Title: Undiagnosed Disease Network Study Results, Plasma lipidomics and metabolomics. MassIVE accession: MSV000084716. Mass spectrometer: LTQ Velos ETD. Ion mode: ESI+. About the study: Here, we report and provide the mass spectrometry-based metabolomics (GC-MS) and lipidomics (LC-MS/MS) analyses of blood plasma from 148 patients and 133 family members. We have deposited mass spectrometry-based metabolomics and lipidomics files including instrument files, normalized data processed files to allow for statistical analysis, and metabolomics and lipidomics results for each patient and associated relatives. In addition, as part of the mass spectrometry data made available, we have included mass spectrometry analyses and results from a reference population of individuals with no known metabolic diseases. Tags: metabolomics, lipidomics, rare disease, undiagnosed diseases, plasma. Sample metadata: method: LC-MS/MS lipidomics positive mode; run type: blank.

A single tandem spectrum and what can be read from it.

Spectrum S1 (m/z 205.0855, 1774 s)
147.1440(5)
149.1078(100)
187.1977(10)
Tentative composition C12H13O3+. A better scan would help confirm this. Much of the strong signal is not assigned to this ion.
